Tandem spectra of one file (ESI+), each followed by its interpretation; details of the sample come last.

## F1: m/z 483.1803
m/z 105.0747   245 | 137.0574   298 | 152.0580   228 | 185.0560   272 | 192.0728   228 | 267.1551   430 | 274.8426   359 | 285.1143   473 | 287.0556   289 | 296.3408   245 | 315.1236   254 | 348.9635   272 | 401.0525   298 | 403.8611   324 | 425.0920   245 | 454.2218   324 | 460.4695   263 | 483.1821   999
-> Best ion formula, uncertain: C21H32NaO11+. Another ion of the same compound would help confirm this. Much of the strong signal is not assigned to this ion. RT 156 s.

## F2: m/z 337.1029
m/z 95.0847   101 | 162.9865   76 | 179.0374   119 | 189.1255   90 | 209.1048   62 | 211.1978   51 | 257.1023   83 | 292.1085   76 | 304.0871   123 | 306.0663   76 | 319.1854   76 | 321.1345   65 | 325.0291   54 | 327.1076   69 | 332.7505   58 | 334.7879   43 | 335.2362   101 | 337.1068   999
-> Best ion formula, uncertain: C18H18NaO5+. Another ion of the same compound would help confirm this. RT 160 s.

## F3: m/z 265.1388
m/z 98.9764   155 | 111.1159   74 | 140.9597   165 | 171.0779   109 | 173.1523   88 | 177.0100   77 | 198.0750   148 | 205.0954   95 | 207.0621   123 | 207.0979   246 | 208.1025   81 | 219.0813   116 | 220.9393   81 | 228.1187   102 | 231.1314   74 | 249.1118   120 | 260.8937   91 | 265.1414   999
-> Best ion formula, uncertain: C13H22NaO4+. Another ion of the same compound would help confirm this. RT 161 s.

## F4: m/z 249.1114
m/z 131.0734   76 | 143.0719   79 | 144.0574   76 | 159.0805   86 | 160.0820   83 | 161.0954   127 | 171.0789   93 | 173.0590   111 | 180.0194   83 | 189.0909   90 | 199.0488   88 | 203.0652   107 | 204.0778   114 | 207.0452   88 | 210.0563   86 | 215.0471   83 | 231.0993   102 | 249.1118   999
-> Composition C14H17O4+; not identified further. RT 163 s.

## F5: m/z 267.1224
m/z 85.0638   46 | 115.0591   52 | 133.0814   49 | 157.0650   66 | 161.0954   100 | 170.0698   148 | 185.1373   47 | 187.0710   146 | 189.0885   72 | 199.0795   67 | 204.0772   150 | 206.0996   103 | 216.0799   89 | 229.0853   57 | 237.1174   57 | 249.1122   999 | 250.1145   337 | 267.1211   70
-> Ion C14H19O5+, likely [M+H]+ of C14H18O5; structure open. RT 163 s.
Peak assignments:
85.0638 C5H9O+ (loss of C9H10O4)
157.0650 C11H9O+ (loss of C3H10O4)
161.0954 C11H13O+ (loss of C3H6O4)
249.1122 C14H17O4+ (loss of H2O)
267.1211 precursor

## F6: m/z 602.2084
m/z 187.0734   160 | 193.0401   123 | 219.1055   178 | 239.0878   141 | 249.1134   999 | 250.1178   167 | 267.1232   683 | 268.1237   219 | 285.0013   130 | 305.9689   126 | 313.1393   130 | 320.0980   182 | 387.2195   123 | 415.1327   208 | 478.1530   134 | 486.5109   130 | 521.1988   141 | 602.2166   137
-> Best ion formula, uncertain: C26H36NO15+. RT 164 s.
Peak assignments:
187.0734 C12H11O2+
239.0878 C19H11+
249.1134 C14H17O4+
267.1232 C14H19O5+
320.0980 C12H18NO9+
387.2195 C23H31O5+
478.1530 C19H28NO13+ (loss of C7H8O2)

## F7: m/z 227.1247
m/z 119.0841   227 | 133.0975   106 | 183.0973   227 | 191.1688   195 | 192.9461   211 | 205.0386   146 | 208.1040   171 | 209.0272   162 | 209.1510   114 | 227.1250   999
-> Best ion formula, uncertain: C10H20NaO4+. Another ion of the same compound would help confirm this. RT 165 s.

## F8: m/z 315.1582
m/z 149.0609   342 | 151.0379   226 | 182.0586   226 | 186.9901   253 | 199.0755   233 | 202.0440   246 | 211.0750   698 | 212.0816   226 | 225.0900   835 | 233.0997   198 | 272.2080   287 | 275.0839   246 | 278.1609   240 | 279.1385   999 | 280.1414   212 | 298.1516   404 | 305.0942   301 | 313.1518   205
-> Composition C19H23O4+; not identified further. Much of the strong signal is not assigned to this ion. RT 165 s.

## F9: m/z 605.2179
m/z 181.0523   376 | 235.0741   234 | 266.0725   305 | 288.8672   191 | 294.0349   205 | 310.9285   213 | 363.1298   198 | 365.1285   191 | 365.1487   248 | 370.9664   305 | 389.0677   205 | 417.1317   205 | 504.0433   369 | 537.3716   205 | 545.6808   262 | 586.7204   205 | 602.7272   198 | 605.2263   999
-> Best ion formula, uncertain: C28H38NaO13+. This scan alone may not settle the call. RT 165 s.
Peak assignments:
365.1285 C11H25O13+
365.1487 C15H25O10+
417.1317 C25H21O6+ (loss of C3H17NaO7)
605.2263 precursor

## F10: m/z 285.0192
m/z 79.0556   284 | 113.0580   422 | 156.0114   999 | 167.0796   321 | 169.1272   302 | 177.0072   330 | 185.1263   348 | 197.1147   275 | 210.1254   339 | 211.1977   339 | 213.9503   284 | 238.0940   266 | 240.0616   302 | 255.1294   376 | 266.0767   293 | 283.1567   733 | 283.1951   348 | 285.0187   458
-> [M+H]+ of C10H9ClN4O2S; a weak lead is Sulfachloropyridazine, Nc1ccc(S(=O)(=O)Nc2ccc(Cl)nn2)cc1 or something close to it. Much of the strong signal is not assigned to this ion. RT 167 s.

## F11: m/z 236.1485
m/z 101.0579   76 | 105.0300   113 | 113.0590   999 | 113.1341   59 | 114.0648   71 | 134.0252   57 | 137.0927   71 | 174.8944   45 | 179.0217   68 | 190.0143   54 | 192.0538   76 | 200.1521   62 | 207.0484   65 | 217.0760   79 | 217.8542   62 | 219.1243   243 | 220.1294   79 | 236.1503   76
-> Composition C10H22NO5+; not identified further. This scan alone may not settle the call. RT 171 s.
Peak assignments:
101.0579 C5H9O2+ (loss of C5H13NO3)
113.0590 C6H9O2+ (loss of C4H13NO3)
113.1341 C8H17+ (loss of C2H5NO5)
219.1243 C10H19O5+ (loss of NH3)
236.1503 precursor

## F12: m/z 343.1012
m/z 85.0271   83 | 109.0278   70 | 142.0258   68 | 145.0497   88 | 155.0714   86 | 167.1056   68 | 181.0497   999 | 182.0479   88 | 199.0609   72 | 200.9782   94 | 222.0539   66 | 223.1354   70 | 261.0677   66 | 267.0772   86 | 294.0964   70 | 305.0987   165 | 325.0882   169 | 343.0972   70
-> Best ion formula, uncertain: C15H19O9+. This scan alone may not settle the call. RT 172 s.
Peak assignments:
85.0271 C4H5O2+
109.0278 C6H5O2+
145.0497 C6H9O4+ (loss of C9H10O5)
155.0714 C8H11O3+ (loss of C7H8O6)
167.1056 C10H15O2+ (loss of C5H4O7)
181.0497 C9H9O4+ (loss of C6H10O5)
199.0609 C9H11O5+ (loss of C6H8O4)
325.0882 C15H17O8+ (loss of H2O)

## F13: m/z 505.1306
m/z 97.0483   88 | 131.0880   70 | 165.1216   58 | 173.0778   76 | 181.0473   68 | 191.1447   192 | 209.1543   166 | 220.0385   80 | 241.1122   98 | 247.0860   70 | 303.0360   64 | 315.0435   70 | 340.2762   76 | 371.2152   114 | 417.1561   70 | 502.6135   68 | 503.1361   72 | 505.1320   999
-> [M+Na]+ of C22H26O12; a weak lead is 4-Hydroxy-2-methoxyphenol 1-O-(6-O-syringoyl)glucoside, COc1cc(O)ccc1OC1OC(COC(=O)c2cc(OC)c(O)c(OC)c2)C(O)C(O)C1O or something close to it. Class: Tannins. Another ion of the same compound would help confirm this. RT 173 s.
Peak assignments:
173.0778 C6H14NaO4+
181.0473 C7H10NaO4+
191.1447 C13H19O+
209.1543 C13H21O2+
505.1320 precursor

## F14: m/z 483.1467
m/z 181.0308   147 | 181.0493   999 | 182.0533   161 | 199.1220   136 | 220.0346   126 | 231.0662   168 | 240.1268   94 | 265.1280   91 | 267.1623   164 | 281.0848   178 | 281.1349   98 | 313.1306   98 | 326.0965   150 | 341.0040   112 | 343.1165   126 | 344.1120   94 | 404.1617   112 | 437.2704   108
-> Ion C22H27O12+, likely [M+H]+ of C22H26O12; structure open. Class: Tannins. This scan alone may not settle the call. RT 174 s.
Candidates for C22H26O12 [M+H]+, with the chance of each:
4-Hydroxy-2-methoxyphenol 1-O-(6-O-syringoyl)glucoside, COc1cc(O)ccc1OC1OC(COC(=O)c2cc(OC)c(O)c(OC)c2)C(O)C(O)C1O, p=0.16
COc1cc(OC2OC(COC(=O)c3cc(OC)c(O)c(OC)c3)C(O)C(O)C2O)ccc1O, p=0.09
something else, p=0.75
Peak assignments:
181.0493 C9H9O4+
231.0662 C13H11O4+
265.1280 C11H21O7+
267.1623 C15H23O4+
281.0848 C10H17O9+
313.1306 C15H21O7+ (loss of C7H6O5)
343.1165 C19H19O6+ (loss of C3H8O6)

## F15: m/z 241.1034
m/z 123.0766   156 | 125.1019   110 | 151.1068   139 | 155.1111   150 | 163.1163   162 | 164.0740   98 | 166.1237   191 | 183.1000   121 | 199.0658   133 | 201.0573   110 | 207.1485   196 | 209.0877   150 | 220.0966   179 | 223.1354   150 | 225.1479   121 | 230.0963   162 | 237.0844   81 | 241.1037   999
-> Best ion formula, uncertain: C10H18NaO5+. Another ion of the same compound would help confirm this. Much of the strong signal is not assigned to this ion. RT 174 s.

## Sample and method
Source: Homo sapiens
Instrument: maXis
Sample metadata: method: reverse phase C18, positive ESI, Maxis Impact II; time: Week 5; material: skin swab, armpit; clinical group: healthy
Dataset: Lululemon clothes study
Tags: clothes, beauty
